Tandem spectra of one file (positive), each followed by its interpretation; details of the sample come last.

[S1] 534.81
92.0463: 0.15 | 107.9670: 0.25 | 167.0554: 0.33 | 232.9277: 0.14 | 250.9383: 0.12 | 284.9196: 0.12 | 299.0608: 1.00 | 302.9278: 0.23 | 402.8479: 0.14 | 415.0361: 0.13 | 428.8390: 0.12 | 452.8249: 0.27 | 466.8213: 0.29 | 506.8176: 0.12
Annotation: Likely inorganic or metal-containing ion. Estimated probability 0.80. Retention time: 615 s.

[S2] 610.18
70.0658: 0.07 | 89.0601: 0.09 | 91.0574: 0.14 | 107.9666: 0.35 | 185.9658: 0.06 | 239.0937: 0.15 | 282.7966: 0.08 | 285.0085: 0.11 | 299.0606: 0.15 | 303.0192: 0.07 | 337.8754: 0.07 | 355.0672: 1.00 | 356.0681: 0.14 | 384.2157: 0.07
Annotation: Small ions: 89.0601 C4H9O2+, 70.0658 C4H8N+. Retention time: 615 s.

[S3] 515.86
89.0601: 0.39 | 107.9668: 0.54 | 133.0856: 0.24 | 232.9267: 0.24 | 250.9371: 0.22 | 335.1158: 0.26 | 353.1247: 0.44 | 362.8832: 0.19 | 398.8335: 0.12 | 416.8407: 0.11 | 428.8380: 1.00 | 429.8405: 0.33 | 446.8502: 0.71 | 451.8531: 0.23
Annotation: Likely inorganic or metal-containing ion. Estimated probability 0.80. Retention time: 617 s.

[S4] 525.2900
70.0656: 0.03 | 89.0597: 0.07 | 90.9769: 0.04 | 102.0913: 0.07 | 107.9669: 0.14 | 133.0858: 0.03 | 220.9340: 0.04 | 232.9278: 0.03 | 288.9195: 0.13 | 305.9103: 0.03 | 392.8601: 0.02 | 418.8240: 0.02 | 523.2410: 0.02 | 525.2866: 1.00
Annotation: Small ions: 89.0597 C4H9O2+, 70.0656 C4H8N+. Retention time: 619 s.

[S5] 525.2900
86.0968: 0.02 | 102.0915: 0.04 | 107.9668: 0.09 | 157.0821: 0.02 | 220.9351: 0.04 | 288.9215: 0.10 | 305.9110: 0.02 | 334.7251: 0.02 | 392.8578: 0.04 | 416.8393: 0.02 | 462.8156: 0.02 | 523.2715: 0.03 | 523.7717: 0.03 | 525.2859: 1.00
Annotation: Small ions: 102.0915 C5H12NO+, 86.0968 C5H12N+. Retention time: 626 s.

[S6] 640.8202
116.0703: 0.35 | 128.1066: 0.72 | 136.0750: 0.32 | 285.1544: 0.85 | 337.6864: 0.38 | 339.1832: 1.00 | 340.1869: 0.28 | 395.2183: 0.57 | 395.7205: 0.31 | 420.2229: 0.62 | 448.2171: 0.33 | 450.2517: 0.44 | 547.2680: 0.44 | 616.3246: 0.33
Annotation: Small ions: 116.0703 C5H10NO2+. Retention time: 626 s.

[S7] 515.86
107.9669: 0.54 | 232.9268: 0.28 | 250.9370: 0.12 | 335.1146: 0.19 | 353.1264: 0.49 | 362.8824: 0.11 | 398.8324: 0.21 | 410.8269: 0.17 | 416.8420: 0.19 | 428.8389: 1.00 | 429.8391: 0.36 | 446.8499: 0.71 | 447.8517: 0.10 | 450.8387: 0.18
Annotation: Likely inorganic or metal-containing ion. Estimated probability 0.80. Retention time: 627 s.

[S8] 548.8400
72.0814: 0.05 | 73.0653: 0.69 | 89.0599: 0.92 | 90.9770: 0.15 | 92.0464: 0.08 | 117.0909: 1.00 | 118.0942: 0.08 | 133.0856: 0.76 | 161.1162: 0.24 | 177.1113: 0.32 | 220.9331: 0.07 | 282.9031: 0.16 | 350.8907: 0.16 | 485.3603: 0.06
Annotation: Likely inorganic or metal-containing ion. A better scan would help confirm this. Estimated probability 0.78. Retention time: 630 s.

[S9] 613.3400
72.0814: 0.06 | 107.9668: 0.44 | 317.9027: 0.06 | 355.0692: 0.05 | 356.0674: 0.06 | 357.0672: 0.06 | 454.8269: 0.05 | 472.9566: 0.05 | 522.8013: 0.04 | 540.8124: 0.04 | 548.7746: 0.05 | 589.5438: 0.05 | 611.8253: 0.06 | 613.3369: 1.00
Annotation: Small ions: 72.0814 C4H10N+. Retention time: 633 s.

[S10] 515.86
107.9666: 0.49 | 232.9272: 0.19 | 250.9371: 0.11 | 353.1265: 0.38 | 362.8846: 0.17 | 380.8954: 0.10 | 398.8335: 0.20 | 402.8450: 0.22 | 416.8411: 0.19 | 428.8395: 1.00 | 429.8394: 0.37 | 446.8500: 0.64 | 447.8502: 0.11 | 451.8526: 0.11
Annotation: Likely inorganic or metal-containing ion. Estimated probability 0.80. Retention time: 636 s.

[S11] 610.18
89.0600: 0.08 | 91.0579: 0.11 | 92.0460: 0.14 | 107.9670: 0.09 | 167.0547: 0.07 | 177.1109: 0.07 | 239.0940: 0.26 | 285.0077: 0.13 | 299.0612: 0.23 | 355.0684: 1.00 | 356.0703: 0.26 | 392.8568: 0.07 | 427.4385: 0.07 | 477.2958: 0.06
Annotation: Likely siloxane background ion. Estimated probability 0.95. Retention time: 637 s.

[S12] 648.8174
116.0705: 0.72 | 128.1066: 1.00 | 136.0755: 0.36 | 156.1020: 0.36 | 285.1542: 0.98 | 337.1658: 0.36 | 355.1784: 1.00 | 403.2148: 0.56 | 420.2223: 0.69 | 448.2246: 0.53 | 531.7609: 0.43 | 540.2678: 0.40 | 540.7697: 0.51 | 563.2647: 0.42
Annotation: Small ions: 116.0705 C5H10NO2+. Retention time: 641 s.

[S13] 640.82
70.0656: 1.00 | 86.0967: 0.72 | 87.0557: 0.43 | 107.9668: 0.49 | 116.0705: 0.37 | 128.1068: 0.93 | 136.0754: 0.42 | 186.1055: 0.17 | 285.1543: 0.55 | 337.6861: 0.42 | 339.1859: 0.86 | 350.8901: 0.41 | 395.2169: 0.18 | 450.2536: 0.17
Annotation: Small ions: 116.0705 C5H10NO2+, 87.0557 C3H7N2O+, 86.0967 C5H12N+, 70.0656 C4H8N+. Retention time: 641 s.

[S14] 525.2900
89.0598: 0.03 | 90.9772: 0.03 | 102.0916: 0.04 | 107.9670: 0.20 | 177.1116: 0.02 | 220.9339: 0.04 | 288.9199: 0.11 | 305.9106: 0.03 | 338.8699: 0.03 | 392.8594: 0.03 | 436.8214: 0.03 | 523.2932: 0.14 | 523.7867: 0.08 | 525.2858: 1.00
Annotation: Small ions: 102.0916 C5H12NO+, 89.0598 C4H9O2+. Retention time: 645 s.

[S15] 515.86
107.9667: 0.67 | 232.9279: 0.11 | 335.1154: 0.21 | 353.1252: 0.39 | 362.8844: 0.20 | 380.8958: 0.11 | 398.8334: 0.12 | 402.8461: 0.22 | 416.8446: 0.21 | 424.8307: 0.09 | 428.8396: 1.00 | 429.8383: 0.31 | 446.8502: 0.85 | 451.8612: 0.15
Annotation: Likely inorganic or metal-containing ion. Estimated probability 0.80. Retention time: 645 s.

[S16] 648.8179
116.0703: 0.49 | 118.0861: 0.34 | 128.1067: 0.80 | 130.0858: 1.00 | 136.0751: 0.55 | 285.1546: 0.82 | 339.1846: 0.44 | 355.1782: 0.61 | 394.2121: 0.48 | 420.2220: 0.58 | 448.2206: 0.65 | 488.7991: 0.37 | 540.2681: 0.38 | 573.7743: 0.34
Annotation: Small ions: 118.0861 C5H12NO2+, 116.0703 C5H10NO2+. Retention time: 647 s.

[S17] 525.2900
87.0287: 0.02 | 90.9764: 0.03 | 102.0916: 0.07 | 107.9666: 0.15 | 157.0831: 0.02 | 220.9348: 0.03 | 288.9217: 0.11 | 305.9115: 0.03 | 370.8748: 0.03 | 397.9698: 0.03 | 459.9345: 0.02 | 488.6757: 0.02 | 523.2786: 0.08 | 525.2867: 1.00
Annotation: Small ions: 102.0916 C5H12NO+. Retention time: 650 s.

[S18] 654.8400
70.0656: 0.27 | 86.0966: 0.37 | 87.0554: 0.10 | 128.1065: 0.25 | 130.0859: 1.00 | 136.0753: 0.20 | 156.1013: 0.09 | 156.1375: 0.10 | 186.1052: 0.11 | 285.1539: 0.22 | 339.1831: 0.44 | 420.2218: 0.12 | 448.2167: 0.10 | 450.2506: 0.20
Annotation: Small ions: 87.0554 C3H7N2O+, 86.0966 C5H12N+, 70.0656 C4H8N+. Retention time: 660 s.

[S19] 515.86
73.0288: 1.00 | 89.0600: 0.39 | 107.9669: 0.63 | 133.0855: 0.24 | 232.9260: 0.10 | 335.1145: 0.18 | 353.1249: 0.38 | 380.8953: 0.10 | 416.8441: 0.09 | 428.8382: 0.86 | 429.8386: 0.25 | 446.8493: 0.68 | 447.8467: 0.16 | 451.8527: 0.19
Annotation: Likely inorganic or metal-containing ion. Estimated probability 0.80. Retention time: 662 s.

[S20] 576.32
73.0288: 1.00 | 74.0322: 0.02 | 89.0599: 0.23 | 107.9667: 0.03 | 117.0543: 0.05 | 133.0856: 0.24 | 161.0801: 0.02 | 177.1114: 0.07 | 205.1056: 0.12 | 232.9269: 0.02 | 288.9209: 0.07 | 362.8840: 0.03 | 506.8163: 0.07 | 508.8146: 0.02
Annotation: Small ions: 117.0543 C5H9O3+, 89.0599 C4H9O2+, 73.0288 C3H5O2+. Retention time: 663 s.

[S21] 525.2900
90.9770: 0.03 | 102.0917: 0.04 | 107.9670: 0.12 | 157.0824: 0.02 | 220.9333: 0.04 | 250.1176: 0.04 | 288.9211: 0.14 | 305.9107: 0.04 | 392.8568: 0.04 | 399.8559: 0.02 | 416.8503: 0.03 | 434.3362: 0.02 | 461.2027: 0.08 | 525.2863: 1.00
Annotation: Small ions: 102.0917 C5H12NO+. Retention time: 665 s.

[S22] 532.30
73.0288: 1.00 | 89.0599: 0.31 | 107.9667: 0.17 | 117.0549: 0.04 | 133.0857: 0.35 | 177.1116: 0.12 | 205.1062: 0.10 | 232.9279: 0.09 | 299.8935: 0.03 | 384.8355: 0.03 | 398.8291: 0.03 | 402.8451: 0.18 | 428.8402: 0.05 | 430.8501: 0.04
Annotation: Small ions: 89.0599 C4H9O2+, 73.0288 C3H5O2+. Retention time: 666 s.

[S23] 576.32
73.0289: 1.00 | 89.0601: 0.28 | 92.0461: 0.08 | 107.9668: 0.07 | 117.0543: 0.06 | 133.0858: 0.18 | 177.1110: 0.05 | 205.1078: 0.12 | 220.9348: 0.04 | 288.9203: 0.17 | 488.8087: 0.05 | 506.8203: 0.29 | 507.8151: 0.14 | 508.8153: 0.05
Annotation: Small ions: 117.0543 C5H9O3+, 89.0601 C4H9O2+, 73.0289 C3H5O2+. Retention time: 670 s.

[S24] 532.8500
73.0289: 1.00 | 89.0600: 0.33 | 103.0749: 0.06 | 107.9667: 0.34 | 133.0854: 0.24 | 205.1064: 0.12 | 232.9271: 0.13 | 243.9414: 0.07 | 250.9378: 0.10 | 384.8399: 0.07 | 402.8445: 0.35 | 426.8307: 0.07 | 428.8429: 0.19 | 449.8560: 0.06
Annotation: Small ions: 89.0600 C4H9O2+, 73.0289 C3H5O2+. Retention time: 674 s.

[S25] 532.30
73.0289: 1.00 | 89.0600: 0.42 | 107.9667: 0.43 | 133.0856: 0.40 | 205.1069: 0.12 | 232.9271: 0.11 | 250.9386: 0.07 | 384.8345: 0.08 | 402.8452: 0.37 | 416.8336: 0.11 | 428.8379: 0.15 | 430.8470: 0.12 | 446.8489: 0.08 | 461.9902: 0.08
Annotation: Small ions: 89.0600 C4H9O2+, 73.0289 C3H5O2+. Retention time: 675 s.

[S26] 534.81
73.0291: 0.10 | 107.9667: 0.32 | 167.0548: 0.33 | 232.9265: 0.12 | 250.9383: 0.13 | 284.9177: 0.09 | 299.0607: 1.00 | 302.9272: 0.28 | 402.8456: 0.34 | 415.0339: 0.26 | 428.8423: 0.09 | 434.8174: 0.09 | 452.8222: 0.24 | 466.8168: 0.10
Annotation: Likely inorganic or metal-containing ion. Estimated probability 0.80. Retention time: 680 s.

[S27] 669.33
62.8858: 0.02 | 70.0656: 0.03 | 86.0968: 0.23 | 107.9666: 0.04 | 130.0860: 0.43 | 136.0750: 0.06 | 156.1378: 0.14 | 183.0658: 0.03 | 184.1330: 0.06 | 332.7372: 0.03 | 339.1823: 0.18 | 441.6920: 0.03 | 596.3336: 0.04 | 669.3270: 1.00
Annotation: Small ions: 86.0968 C5H12N+, 70.0656 C4H8N+. Retention time: 682 s.

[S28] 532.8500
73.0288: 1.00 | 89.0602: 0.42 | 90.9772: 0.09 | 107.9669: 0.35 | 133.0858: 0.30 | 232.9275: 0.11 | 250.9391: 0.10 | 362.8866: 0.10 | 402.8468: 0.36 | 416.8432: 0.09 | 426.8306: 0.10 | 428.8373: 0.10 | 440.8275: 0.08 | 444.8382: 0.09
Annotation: Small ions: 89.0602 C4H9O2+, 73.0288 C3H5O2+. Retention time: 683 s.

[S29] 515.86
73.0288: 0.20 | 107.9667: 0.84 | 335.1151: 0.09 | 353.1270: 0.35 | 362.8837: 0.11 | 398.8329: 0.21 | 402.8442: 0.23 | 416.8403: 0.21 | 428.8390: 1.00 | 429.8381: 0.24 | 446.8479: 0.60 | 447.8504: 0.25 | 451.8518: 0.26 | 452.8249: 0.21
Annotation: Likely inorganic or metal-containing ion. Estimated probability 0.80. Retention time: 686 s.

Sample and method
Sample origin: Nostoc punctiforme
Instrument: Q Exactive
Preparation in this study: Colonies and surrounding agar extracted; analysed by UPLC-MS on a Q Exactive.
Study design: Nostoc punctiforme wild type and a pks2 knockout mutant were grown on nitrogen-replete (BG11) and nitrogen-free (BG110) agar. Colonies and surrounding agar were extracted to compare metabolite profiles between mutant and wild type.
This injection: extract: colony and surrounding agar; strain: ATCC 29133 (PCC 73102); genotype: wild type
Dataset: Nostoc punctiforme ATCC 29133
MassIVE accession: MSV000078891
